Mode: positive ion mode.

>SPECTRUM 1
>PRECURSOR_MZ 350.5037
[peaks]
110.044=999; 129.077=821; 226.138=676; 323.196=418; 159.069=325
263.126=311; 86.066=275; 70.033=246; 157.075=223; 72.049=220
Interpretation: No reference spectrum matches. Formula: undetermined. It comes off at 2.4 min.

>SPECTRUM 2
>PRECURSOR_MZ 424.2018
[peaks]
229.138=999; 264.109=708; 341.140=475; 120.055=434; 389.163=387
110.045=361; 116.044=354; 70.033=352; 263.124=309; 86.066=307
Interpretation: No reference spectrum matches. Formula: undetermined. Losses from the precursor: H2O + NH3 to 389.163. Small ions: 120.055 C6H6N3+. It comes off at 2.4 min.

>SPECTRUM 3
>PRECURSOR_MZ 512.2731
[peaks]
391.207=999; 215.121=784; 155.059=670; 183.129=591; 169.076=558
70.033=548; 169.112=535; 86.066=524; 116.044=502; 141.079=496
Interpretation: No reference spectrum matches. Formula: undetermined. It comes off at 2.6 min.

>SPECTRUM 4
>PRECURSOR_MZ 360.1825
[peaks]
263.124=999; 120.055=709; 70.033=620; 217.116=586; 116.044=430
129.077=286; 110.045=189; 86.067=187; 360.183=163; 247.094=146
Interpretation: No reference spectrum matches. Formula: undetermined. It comes off at 2.6 min.

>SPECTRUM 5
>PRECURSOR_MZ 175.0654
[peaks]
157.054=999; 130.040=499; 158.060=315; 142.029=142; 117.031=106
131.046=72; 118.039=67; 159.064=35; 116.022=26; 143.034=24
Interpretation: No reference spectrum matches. Formula: undetermined. Losses from the precursor: H2O to 157.054. It comes off at 2.6 min.

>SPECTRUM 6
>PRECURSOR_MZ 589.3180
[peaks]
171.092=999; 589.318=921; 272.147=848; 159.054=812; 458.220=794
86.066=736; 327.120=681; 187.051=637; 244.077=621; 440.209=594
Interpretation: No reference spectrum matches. Formula: undetermined. Small ions: 171.092 C11H11N2+. It comes off at 2.7 min.

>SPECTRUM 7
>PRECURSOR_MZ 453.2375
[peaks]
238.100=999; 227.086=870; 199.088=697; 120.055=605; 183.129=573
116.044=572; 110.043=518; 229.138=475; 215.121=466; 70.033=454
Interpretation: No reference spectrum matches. Formula: undetermined. Small ions: 120.055 C6H6N3+. It comes off at 2.7 min.

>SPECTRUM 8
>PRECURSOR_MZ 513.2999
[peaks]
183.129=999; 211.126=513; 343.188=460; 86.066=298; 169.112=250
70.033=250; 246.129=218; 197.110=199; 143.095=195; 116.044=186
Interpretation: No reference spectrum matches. Formula: undetermined. It comes off at 2.7 min.

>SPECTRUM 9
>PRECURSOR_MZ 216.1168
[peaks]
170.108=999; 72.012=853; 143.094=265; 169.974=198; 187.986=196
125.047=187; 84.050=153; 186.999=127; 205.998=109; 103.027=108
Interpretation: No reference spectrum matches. Formula: undetermined. It comes off at 2.7 min.

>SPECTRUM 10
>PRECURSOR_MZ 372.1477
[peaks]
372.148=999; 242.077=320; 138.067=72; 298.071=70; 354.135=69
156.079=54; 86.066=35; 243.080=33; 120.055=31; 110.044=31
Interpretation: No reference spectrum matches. Formula: undetermined. Losses from the precursor: H2O to 354.135. Small ions: 120.055 C6H6N3+. It comes off at 2.7 min.

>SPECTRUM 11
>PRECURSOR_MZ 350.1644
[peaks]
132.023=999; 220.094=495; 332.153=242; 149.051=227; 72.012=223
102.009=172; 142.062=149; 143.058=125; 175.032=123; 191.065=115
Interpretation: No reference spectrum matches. Formula: undetermined. Losses from the precursor: H2O to 332.153. It comes off at 2.7 min.

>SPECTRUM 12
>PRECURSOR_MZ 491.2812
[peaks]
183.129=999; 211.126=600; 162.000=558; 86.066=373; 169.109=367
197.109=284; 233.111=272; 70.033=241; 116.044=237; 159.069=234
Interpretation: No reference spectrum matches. Formula: undetermined. It comes off at 2.8 min.

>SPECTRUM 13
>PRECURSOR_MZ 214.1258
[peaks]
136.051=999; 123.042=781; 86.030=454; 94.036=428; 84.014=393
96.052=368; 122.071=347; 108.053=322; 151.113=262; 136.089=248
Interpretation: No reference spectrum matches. Formula: undetermined. It comes off at 2.9 min.

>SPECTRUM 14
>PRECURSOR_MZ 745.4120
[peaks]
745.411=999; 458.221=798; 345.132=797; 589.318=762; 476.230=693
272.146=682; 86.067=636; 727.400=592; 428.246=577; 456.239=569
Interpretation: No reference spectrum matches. Formula: undetermined. Losses from the precursor: H2O to 727.400. It comes off at 2.9 min.

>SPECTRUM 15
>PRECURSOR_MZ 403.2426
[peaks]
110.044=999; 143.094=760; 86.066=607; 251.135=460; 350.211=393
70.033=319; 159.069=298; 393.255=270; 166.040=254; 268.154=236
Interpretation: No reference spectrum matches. Formula: undetermined. It comes off at 3.1 min.

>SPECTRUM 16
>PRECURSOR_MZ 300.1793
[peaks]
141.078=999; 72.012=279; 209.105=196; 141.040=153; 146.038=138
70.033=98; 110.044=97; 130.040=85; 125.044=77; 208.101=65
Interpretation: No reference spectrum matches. Formula: undetermined. It comes off at 3.2 min.

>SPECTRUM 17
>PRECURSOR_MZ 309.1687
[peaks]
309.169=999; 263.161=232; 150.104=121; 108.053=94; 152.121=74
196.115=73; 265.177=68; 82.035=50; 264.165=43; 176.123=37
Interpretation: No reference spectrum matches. Formula: undetermined. It comes off at 3.2 min.

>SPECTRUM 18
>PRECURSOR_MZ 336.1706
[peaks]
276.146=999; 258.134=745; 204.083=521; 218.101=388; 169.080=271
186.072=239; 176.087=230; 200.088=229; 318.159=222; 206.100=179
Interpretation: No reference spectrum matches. Formula: undetermined. Losses from the precursor: H2O to 318.159. It comes off at 3.4 min.

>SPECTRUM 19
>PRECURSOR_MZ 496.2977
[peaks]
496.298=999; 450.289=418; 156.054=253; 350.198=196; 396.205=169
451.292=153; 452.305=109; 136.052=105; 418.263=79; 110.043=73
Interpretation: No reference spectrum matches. Formula: undetermined. Losses from the precursor: CO2 to 452.305. It comes off at 3.6 min.

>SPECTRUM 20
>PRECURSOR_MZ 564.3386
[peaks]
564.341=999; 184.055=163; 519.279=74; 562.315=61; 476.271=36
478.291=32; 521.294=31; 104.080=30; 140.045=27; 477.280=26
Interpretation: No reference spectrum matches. Formula: undetermined. Losses from the precursor: C2H7N to 519.279. Small ions: 140.045 C5H6N3O2+. It comes off at 3.7 min.

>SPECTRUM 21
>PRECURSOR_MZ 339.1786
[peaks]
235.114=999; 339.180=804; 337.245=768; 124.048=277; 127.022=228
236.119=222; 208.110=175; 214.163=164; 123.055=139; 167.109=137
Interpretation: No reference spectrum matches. Formula: undetermined. It comes off at 3.7 min.

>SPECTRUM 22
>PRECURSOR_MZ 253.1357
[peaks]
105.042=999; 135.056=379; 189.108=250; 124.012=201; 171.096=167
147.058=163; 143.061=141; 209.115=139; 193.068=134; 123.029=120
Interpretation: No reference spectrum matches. Formula: undetermined. It comes off at 4.0 min.

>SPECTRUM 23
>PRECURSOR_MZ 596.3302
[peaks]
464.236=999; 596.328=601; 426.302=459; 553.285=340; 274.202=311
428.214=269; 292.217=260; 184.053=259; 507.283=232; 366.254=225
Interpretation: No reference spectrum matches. Formula: undetermined. It comes off at 4.0 min.

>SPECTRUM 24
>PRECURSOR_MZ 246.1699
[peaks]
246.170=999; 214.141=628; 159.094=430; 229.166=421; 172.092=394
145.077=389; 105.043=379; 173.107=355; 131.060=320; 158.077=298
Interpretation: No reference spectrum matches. Formula: undetermined. Small ions: 173.107 C11H13N2+, 131.060 C8H7N2+. It comes off at 4.1 min.

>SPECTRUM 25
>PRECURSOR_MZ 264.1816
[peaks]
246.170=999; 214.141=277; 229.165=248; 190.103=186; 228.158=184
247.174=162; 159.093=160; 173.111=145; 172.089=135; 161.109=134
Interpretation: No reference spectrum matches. Ranked ion formulas (unconfirmed): C12H26NO5+ (score 0.16, explains 12%). Losses from the precursor: H2O to 246.170. It comes off at 4.1 min.

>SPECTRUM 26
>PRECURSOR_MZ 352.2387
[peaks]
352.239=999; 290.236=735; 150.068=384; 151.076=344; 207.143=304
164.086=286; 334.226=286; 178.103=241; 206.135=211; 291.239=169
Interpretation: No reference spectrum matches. Formula: undetermined. Losses from the precursor: H2O to 334.226. Small ions: 151.076 C9H11O2+. It comes off at 4.1 min.

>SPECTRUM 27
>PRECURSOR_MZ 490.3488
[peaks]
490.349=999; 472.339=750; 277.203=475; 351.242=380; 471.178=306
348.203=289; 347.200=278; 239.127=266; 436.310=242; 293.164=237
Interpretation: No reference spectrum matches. Formula: undetermined. Losses from the precursor: H2O to 472.339. It comes off at 4.3 min.

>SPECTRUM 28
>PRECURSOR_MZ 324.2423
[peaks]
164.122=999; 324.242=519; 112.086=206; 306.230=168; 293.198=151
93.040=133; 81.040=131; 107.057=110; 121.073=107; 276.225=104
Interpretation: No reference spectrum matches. Formula: undetermined. Losses from the precursor: H2O to 306.230, CH5N to 293.198. Small ions: 112.086 C5H10N3+. It comes off at 4.5 min.

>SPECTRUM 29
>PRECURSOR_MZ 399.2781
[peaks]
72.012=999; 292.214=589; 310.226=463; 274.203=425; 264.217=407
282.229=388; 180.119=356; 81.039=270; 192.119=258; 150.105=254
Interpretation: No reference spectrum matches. Formula: undetermined. It comes off at 4.7 min.

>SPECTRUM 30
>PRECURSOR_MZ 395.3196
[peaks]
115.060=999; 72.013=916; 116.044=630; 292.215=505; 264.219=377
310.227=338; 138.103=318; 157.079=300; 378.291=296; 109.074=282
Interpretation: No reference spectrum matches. Formula: undetermined. Losses from the precursor: NH3 to 378.291. It comes off at 4.7 min.

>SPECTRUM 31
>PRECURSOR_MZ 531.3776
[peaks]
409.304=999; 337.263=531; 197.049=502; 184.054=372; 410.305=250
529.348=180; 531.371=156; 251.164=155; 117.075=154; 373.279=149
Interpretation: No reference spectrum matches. Formula: undetermined. It comes off at 4.9 min.

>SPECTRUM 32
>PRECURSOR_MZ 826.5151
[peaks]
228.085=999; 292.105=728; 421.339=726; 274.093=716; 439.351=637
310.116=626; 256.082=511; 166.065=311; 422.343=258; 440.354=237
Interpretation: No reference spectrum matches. Formula: undetermined. It comes off at 5.0 min.

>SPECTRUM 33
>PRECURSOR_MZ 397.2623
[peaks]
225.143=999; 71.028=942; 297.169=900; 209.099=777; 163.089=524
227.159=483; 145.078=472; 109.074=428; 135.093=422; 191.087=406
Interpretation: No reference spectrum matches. Formula: undetermined. It comes off at 5.1 min.

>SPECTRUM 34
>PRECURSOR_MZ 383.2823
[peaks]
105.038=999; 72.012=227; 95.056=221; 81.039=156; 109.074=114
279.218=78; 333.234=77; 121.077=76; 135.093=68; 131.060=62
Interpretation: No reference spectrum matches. Formula: undetermined. Small ions: 131.060 C8H7N2+. It comes off at 5.1 min.

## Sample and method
Sample origin: Clitocybe dilatata
Mass spectrometer: impact HD
Sample: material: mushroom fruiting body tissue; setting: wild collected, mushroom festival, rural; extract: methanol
Title: Mount Pisgah Mushrooms 2019 Samples
